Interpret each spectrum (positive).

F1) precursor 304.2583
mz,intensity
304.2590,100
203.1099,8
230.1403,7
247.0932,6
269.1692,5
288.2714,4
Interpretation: Ion formula C18H35NNaO+; adduct and structure open. This ion alone may not settle the call. It comes off at 435 s.

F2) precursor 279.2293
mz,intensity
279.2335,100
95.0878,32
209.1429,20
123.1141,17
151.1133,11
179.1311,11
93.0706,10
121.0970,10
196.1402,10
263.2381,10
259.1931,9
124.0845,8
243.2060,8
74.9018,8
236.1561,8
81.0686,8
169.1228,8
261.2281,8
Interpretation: Best ion formula, uncertain: C18H31O2+. A better scan would help confirm this. It comes off at 435 s.

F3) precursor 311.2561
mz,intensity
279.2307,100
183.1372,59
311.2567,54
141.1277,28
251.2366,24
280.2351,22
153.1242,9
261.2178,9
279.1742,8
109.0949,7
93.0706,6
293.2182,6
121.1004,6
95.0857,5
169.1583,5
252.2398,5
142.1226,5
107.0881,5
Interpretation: Best ion formula, uncertain: C19H35O3+. It comes off at 436 s.
Peak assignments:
93.0706: C7H9+
95.0857: C7H11+
121.1004: C9H13+ loss of C10H22O3
141.1277: C9H17O+ loss of C10H18O2
169.1583: C11H21O+ loss of C8H14O2
183.1372: C11H19O2+ loss of C8H16O
251.2366: C17H31O+ loss of C2H4O2
279.2307: C18H31O2+ loss of CH4O
311.2567: C19H35O3+ precursor
Ranked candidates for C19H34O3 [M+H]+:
3-oxo-2-pentylcyclopentane-1-octanoic acid methyl ester, CCCCCC1C(=O)CCC1CCCCCCCC(=O)OC 8%
methyl 6-(2-hexyl-6-oxocyclohexyl)hexanoate, CCCCCCC1CCCC(=O)C1CCCCCC(=O)OC 3%
not listed 89%

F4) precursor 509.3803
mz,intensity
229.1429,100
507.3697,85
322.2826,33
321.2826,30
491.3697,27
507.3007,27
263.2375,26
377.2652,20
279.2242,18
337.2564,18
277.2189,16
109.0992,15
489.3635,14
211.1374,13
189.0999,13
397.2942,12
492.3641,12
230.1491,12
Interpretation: Ion formula C30H53O6+; adduct and structure open. A better scan would help confirm this. It comes off at 437 s.

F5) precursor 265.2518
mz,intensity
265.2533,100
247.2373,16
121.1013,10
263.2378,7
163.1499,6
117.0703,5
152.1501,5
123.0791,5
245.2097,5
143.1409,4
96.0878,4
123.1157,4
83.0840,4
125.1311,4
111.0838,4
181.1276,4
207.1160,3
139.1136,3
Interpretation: Ion formula C18H33O+; adduct and structure open. It comes off at 439 s.

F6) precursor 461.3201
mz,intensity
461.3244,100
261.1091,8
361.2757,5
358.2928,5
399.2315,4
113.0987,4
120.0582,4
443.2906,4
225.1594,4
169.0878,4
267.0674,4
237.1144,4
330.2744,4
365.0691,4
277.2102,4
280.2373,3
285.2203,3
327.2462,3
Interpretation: Best ion formula, uncertain: C28H45O5+. A better scan would help confirm this. It comes off at 442 s.

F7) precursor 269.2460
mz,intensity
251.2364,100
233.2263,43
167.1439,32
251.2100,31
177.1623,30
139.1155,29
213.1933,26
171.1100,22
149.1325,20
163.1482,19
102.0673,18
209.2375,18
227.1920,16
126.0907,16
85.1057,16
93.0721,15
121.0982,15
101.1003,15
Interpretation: Ion formula C17H33O2+; adduct and structure open. Much of the strong signal is not assigned to this ion. It comes off at 445 s.

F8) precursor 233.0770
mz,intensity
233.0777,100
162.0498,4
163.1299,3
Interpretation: Ion formula C11H14NaO4+; adduct and structure open. This ion alone may not settle the call. It comes off at 446 s.

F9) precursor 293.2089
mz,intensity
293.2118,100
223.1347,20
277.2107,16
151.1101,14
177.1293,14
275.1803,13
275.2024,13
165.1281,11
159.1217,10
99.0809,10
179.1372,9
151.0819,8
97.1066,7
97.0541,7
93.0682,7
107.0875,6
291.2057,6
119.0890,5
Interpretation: Best ion formula, uncertain: C18H29O3+. A better scan would help confirm this. It comes off at 447 s.

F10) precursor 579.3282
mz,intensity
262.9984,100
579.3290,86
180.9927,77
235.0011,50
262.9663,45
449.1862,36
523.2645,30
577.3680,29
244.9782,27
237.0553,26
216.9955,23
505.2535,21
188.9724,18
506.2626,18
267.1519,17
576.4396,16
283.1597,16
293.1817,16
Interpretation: Best ion formula, uncertain: C28H52O10P+. A better scan would help confirm this. It comes off at 449 s.

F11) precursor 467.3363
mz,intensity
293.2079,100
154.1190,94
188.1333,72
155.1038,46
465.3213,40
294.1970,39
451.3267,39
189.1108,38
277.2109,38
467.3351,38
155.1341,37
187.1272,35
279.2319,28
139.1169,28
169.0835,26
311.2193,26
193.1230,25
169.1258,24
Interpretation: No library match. Formula: undetermined. It comes off at 449 s.

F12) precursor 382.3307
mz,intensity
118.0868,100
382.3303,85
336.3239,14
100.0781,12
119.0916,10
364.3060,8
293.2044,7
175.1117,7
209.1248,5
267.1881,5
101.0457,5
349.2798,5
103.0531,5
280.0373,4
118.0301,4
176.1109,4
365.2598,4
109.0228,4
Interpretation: A weak lead: FA 18:1 amide of valine, C23H43NO3, [M+H]+. It comes off at 450 s.
Peak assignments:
103.0531: C8H7+
118.0868: C5H12NO2+
175.1117: C12H15O+
336.3239: C22H42NO+ loss of CH2O2
382.3303: C23H44NO3+ precursor

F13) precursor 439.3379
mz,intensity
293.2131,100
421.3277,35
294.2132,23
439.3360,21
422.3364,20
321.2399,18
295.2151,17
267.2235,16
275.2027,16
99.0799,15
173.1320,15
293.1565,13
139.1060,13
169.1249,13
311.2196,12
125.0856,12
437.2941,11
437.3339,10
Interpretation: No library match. Formula: undetermined. Neutral losses: H2O to 421.3277. It comes off at 450 s.

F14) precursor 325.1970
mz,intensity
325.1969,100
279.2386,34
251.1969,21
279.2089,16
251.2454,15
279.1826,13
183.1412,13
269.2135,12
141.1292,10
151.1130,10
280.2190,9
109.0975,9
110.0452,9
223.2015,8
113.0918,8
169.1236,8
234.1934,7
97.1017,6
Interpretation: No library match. Formula: undetermined. Neutral losses: C2H2O3 to 251.1969. Small ions: 141.1292 C9H17O+, 97.1017 C7H13+. It comes off at 451 s.

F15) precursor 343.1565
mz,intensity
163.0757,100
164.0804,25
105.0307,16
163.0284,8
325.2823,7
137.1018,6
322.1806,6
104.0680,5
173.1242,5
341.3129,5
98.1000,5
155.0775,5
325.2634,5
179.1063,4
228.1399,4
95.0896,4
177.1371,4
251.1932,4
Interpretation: [M+H]+ of C20H22O5; best candidate, uncertain: Di(propylene glycol) dibenzoate, CC(COCC(C)OC(=O)c1ccccc1)OC(=O)c1ccccc1. A better scan would help confirm this. It comes off at 452 s.
Peak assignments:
163.0757: C10H11O2+ loss of C10H12O3
179.1063: C11H15O2+ loss of C9H8O3
Ranked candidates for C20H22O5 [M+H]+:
Di(propylene glycol) dibenzoate, CC(COCC(C)OC(=O)c1ccccc1)OC(=O)c1ccccc1 53%
2-(2-benzoyloxypropoxy)propyl benzoate, CC(COC(=O)c1ccccc1)OCC(C)OC(=O)c1ccccc1 9%
3-(3-benzoyloxypropoxy)propyl benzoate, O=C(OCCCOCCCOC(=O)c1ccccc1)c1ccccc1 8%
2-(1-benzoyloxypropan-2-yloxy)propyl benzoate, CC(COC(=O)c1ccccc1)OC(C)COC(=O)c1ccccc1 7%
not listed 23%

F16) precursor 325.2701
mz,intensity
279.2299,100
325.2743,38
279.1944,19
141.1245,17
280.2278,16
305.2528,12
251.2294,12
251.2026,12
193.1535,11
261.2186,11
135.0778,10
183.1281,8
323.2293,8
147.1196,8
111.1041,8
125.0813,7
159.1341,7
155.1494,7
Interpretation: Best ion formula, uncertain: C20H37O3+. A better scan would help confirm this. It comes off at 453 s.
Peak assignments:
251.2026: C16H27O2+ loss of C4H10O
261.2186: C18H29O+ loss of C2H8O2
279.2299: C18H31O2+ loss of C2H6O
325.2743: C20H37O3+ precursor

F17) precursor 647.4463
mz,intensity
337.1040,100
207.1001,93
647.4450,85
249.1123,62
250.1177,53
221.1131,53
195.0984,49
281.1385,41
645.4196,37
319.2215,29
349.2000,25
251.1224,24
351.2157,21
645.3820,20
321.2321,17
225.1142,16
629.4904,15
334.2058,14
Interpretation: Ion C36H64NaO8+, likely [M+Na]+ of C36H64O8; structure open. A better scan would help confirm this. It comes off at 453 s.
Peak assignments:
195.0984: C9H16NaO3+
221.1131: C11H18NaO3+
225.1142: C12H17O4+
319.2215: C18H32NaO3+
647.4450: C36H64NaO8+ precursor

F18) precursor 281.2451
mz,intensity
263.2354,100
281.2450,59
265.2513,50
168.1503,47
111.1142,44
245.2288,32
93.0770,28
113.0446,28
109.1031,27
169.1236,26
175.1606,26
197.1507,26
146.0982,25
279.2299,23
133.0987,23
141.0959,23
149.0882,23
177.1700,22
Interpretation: Best ion formula, uncertain: C18H33O2+. Much of the strong signal is not assigned to this ion. It comes off at 454 s.

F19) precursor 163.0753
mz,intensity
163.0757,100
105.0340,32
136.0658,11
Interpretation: Ion formula C10H11O2+; adduct and structure open. A better scan would help confirm this. It comes off at 455 s.
Peak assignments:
105.0340: C7H5O+ loss of C3H6O
163.0757: C10H11O2+ precursor
Ranked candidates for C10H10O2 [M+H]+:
Benzoylacetone, CC(=O)CC(=O)c1ccccc1 26%
Allyl benzoate, C=CCOC(=O)c1ccccc1 18%
not listed 56%

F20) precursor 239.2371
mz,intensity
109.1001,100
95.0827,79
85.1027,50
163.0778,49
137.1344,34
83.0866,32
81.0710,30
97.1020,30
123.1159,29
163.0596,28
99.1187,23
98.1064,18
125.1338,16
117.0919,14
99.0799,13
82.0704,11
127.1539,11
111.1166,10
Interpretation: Ion C16H31O+, likely [M+H-H2O]+ of C16H32O2; structure open. Class: Fatty Acyls. A better scan would help confirm this. It comes off at 455 s.
Peak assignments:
81.0710: C6H9+ loss of C10H22O
83.0866: C6H11+ loss of C10H20O
85.1027: C6H13+ loss of C10H18O
97.1020: C7H13+ loss of C9H18O
99.0799: C6H11O+ loss of C10H20
109.1001: C8H13+ loss of C8H18O
111.1166: C8H15+ loss of C8H16O
123.1159: C9H15+ loss of C7H16O
125.1338: C9H17+ loss of C7H14O
Ranked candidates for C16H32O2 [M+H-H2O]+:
Palmitic acid, CCCCCCCCCCCCCCCC(=O)O 30%
1-hydroxyhexadecan-4-one, CCCCCCCCCCCCC(=O)CCCO 4%
not listed 66%

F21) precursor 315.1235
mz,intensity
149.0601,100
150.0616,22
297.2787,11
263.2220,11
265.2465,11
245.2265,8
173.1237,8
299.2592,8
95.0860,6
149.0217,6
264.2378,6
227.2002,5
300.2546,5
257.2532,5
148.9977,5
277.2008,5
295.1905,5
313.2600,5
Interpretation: [M+H]+ of C18H18O5, probably Diethylene glycol dibenzoate, O=C(OCCOCCOC(=O)c1ccccc1)c1ccccc1. A better scan would help confirm this. It comes off at 457 s.
Peak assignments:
95.0860: C7H11+
149.0217: C8H5O3+ loss of C10H14O2
149.0601: C9H9O2+ loss of C9H10O3
Ranked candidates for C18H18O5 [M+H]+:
Diethylene glycol dibenzoate, O=C(OCCOCCOC(=O)c1ccccc1)c1ccccc1 81%
not listed 19%

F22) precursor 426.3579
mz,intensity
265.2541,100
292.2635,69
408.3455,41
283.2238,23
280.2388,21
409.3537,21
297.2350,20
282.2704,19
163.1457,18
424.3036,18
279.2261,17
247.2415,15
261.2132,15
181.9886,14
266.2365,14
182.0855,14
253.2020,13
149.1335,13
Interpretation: Best ion formula, uncertain: C25H48NO4+. It comes off at 457 s.
Peak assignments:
149.1335: C11H17+
247.2415: C18H31+ loss of C7H17NO4
265.2541: C18H33O+ loss of C7H15NO3
283.2238: C17H31O3+ loss of C8H17NO
292.2635: C19H34NO+ loss of C6H14O3
408.3455: C25H46NO3+ loss of H2O

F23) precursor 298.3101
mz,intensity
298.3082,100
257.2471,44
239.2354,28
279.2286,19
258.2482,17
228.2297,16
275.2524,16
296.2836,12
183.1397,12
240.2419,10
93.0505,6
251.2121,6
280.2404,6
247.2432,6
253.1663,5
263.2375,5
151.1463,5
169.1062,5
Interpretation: Best ion formula, uncertain: C19H40NO+. Much of the strong signal is not assigned to this ion. It comes off at 459 s.

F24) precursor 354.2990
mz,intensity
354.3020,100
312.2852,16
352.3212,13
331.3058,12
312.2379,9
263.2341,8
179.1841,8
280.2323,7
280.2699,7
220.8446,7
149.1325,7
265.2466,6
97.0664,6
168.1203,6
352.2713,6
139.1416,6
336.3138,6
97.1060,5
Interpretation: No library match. Formula: undetermined. Neutral losses: C3H9NO2 to 263.2341. Small ions: 97.0664 C6H9O+. It comes off at 459 s.

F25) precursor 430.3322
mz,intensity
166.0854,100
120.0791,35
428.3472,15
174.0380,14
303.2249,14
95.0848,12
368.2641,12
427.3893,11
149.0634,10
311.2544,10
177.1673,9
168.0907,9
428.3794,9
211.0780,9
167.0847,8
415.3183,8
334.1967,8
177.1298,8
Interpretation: Best ion formula, uncertain: C27H44NO3+. It comes off at 459 s.
Peak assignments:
95.0848: C7H11+
120.0791: C8H10N+
166.0854: C9H12NO2+
167.0847: C13H11+

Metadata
Organism or sample type: Homo sapiens
Mass spectrometer: maXis
Preparation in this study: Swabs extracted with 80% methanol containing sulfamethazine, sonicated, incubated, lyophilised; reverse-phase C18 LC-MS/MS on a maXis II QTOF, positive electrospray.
Clinical group: deceased
Material: skin swab
Extract: 80% methanol
Treatment: decomposition of donor body outdoors
Method: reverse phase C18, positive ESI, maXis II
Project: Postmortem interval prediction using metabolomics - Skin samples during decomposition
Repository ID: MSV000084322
